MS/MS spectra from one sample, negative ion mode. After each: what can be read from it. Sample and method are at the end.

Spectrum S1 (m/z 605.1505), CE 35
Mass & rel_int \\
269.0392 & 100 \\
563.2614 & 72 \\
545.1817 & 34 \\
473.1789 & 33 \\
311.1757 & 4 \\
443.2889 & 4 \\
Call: Tentative composition C28H29O15-. A better scan would help confirm this. Retention 71.3 min.

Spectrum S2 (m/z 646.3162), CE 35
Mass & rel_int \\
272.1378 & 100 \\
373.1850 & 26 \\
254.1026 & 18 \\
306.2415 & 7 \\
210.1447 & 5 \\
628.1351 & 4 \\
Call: Formula candidates: C36H47F3NO4S-, score 0.18. Retention 70.7 min.

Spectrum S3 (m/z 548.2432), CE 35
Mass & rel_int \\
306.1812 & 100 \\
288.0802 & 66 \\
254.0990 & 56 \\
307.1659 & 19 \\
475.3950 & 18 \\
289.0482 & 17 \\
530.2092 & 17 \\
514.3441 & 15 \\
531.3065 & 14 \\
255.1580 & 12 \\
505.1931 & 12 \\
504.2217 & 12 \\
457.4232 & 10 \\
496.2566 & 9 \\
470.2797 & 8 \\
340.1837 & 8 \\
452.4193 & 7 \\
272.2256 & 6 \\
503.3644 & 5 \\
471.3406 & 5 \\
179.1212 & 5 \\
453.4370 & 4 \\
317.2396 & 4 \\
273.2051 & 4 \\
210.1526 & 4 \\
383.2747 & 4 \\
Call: Formula candidates: C27H38N3O7S-, score 0.15. Retention 70.4 min.

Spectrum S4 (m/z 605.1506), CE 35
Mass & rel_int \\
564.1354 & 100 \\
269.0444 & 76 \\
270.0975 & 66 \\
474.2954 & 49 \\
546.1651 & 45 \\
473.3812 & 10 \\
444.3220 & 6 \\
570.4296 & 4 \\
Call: Formula candidates: C39H23F2N2OS-, score 0.27. Retention 70.8 min.

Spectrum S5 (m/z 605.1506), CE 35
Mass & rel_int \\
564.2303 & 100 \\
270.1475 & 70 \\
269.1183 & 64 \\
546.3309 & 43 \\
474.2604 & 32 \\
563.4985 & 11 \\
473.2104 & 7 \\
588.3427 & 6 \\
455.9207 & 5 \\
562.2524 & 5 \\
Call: Tentative composition C28H29O15-. Some main peaks are unassigned, so the spectrum may be mixed. Retention 71.4 min.

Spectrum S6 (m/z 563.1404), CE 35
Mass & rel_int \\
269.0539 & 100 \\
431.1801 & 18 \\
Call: The ion is C26H27O14-. A better scan would help confirm this. Retention 71.6 min.

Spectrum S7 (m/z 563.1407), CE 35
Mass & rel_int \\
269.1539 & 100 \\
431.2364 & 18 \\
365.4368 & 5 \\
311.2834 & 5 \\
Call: Ion C26H27O14-, likely [M-H]- of C26H28O14; structure open. A better scan would help confirm this. Confidence 0.75. Retention 71.2 min.
Ranked candidates for C26H28O14 [M-H]-: Apiin, O=c1cc(-c2ccc(O)cc2)oc2cc(OC3OC(CO)C(O)C(O)C3OC3OCC(O)(CO)C3O)cc(O)c12: 14%; O=c1cc(-c2ccc(O)cc2)oc2cc(OC3OC(CO)C(OC4OCC(O)(CO)C4O)C(O)C3O)cc(O)c12: 4%; O=c1cc(OC2OC(CO)C(O)C(O)C2OC2OCC(O)(CO)C2O)cc2oc(-c3ccc(O)cc3)cc(O)c1-2: 4%; O=c1cc(-c2ccc(OC3OC(CO)C(OC4OC(CO)C(O)C4O)C(O)C3O)cc2)oc2cc(O)cc(O)c12: 4%; lucidin 3-O-beta-primveroside, O=C1c2ccccc2C(=O)c2c1cc(OC1OC(COC3OCC(O)C(O)C3O)C(O)C(O)C1O)c(CO)c2O: 3%; something else: 71%

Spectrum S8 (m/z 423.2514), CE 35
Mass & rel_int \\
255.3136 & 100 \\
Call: Tentative composition C20H40O7P-. Some main peaks are unassigned, so the spectrum may be mixed. Retention 70.9 min.

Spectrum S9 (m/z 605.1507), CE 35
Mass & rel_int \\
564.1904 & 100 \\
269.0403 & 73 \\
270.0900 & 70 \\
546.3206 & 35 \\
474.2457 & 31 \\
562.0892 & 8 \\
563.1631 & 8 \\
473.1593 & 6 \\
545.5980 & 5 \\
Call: Tentative composition C28H29O15-. A better scan would help confirm this. Some main peaks are unassigned, so the spectrum may be mixed. Retention 71.3 min.

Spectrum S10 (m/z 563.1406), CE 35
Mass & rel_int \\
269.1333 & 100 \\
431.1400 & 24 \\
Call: [M-H]- of C26H28O14; a weak lead is Apiin, O=c1cc(-c2ccc(O)cc2)oc2cc(OC3OC(CO)C(O)C(O)C3OC3OCC(O)(CO)C3O)cc(O)c12 or something close to it. Confidence 0.60. Retention 70.6 min.
Ranked candidates for C26H28O14 [M-H]-: Apiin, O=c1cc(-c2ccc(O)cc2)oc2cc(OC3OC(CO)C(O)C(O)C3OC3OCC(O)(CO)C3O)cc(O)c12: 15%; Schaftoside, O=c1cc(-c2ccc(O)cc2)oc2c(C3OCC(O)C(O)C3O)c(O)c(C3OC(CO)C(O)C(O)C3O)c(O)c12: 5%; something else: 80%

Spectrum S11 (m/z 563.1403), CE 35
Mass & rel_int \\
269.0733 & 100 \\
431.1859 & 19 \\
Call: The ion is C26H27O14-. A better scan would help confirm this. Some main peaks are unassigned, so the spectrum may be mixed. Retention 70.7 min.

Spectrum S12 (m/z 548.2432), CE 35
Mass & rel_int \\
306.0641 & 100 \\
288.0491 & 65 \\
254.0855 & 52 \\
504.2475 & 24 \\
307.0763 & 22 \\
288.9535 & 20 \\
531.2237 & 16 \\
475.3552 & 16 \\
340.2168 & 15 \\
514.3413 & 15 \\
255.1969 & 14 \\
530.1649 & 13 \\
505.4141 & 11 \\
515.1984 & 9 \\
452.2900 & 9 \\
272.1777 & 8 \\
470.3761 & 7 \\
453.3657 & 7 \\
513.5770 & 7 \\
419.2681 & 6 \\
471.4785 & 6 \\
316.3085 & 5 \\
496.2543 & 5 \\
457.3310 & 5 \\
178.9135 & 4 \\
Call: Formula candidates: C27H38N3O7S-, score 0.27. Retention 70.4 min.

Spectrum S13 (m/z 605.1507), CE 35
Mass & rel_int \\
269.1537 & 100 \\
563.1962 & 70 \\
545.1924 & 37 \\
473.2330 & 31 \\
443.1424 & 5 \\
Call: Tentative composition C28H29O15-. A better scan would help confirm this. Some main peaks are unassigned, so the spectrum may be mixed. Retention 71.3 min.

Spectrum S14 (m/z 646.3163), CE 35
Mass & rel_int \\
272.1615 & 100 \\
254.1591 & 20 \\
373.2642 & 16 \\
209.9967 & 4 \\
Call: Formula candidates: C33H48N3O8S-, score 0.08. Retention 70.7 min.

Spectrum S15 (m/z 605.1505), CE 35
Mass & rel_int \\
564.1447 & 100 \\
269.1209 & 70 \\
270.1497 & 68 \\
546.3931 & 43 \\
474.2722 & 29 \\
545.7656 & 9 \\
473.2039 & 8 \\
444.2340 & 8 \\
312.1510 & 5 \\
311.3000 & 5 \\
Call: Tentative composition C28H29O15-. A better scan would help confirm this. Retention 70.9 min.

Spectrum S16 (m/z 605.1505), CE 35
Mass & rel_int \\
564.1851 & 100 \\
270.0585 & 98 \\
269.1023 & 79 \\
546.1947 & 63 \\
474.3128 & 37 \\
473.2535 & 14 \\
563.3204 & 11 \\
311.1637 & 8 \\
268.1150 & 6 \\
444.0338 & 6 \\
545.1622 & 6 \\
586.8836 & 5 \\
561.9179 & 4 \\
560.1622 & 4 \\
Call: Tentative composition C28H29O15-. Some main peaks are unassigned, so the spectrum may be mixed. Retention 71.3 min.

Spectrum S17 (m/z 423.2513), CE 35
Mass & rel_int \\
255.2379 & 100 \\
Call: Tentative composition C20H40O7P-. A better scan would help confirm this. Retention 70.5 min.

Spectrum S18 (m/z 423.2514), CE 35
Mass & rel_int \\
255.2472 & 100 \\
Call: Tentative composition C20H40O7P-. A better scan would help confirm this. Retention 70.5 min.

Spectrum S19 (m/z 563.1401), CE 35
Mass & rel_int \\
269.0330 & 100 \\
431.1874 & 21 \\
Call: Tentative composition C26H27O14-. A better scan would help confirm this. Some main peaks are unassigned, so the spectrum may be mixed. Retention 71.1 min.

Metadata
Listed for the study as a whole: Petroselinum crispum, blank sample
MS platform: LTQ-FT (Thermo Fisher Scientific)
Sample: cultivar: Paramount; organism: Petroselinum crispum; treatment: greenhouse grown; tissue: shoot
Title: LC-MS analysis of parsley
Accession: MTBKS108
